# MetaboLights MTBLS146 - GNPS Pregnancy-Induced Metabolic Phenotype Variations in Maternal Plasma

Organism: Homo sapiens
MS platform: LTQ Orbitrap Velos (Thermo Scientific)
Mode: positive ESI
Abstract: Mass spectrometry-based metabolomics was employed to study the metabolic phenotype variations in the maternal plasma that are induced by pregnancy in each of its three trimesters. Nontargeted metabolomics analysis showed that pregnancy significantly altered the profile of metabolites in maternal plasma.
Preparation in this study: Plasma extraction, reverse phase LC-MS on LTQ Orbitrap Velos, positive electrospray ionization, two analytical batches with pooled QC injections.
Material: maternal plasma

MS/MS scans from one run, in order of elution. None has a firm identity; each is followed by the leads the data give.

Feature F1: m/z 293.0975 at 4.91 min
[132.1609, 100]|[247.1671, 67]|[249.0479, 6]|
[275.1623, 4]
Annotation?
Ion formula probably C10H17N2O8+. Another ion of the same compound would help confirm this. Much of the strong signal is not assigned to this ion.

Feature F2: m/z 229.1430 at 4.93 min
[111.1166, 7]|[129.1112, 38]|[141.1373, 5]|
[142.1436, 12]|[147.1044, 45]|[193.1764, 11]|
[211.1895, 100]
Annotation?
Ion formula C12H21O4+; adduct and structure open. A better scan would help confirm this. Much of the strong signal is not assigned to this ion.

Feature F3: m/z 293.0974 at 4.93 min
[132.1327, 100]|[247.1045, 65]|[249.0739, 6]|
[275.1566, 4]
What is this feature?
Ion formula probably C10H17N2O8+. Another ion of the same compound would help confirm this. Much of the strong signal is not assigned to this ion.

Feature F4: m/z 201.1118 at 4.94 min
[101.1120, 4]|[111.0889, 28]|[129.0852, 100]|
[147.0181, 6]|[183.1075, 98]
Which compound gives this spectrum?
Ion formula probably C10H17O4+. A better scan would help confirm this. Much of the strong signal is not assigned to this ion.

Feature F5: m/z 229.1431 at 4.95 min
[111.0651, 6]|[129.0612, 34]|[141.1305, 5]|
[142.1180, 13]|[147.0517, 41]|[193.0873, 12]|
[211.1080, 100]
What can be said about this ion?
Ion formula probably C12H21O4+. A better scan would help confirm this. Much of the strong signal is not assigned to this ion.

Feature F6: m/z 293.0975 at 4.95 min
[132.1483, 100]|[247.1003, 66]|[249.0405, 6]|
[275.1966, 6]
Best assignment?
Ion formula probably C10H17N2O8+. Another ion of the same compound would help confirm this. Much of the strong signal is not assigned to this ion.

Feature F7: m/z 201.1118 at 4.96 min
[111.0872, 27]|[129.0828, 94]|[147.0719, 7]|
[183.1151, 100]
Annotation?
Ion formula probably C10H17O4+. A better scan would help confirm this. Much of the strong signal is not assigned to this ion.

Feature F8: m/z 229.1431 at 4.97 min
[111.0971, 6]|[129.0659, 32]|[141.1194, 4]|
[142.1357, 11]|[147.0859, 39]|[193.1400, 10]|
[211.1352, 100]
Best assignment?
Ion formula probably C12H21O4+. A better scan would help confirm this.

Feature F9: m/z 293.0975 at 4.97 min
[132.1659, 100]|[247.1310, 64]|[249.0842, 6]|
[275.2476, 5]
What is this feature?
Ion formula probably C10H17N2O8+. Another ion of the same compound would help confirm this. Much of the strong signal is not assigned to this ion.

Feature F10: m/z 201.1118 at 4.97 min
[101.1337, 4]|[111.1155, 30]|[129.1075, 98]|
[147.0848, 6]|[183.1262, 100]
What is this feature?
Ion formula probably C10H17O4+. A better scan would help confirm this. Much of the strong signal is not assigned to this ion.

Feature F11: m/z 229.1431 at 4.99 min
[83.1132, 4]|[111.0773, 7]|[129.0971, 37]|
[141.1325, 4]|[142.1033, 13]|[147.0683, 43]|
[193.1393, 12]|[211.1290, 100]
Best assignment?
Ion formula probably C12H21O4+. A better scan would help confirm this. Much of the strong signal is not assigned to this ion.

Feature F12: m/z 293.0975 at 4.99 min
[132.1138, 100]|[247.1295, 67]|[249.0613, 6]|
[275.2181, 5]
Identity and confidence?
[M+H]+ of C10H16N2O8; best candidate, uncertain: EDTA, O=C(O)CN(CCN(CC(=O)O)CC(=O)O)CC(=O)O. Another ion of the same compound would help confirm this.
Peak formulas, by exact mass: m/z 249.0613 C9H13O8+ (CH4N2 lost)

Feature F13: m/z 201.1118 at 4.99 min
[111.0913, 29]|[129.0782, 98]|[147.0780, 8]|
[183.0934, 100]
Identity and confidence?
Ion formula probably C10H17O4+. A better scan would help confirm this. Much of the strong signal is not assigned to this ion.

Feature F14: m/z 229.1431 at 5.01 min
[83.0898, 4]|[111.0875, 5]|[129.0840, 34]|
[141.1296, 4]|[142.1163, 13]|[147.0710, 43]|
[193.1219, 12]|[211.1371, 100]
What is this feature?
Ion formula probably C12H21O4+. A better scan would help confirm this. Much of the strong signal is not assigned to this ion.

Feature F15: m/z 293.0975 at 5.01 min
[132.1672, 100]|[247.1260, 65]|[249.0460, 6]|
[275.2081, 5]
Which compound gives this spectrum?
Ion formula probably C10H17N2O8+. Another ion of the same compound would help confirm this. Much of the strong signal is not assigned to this ion.
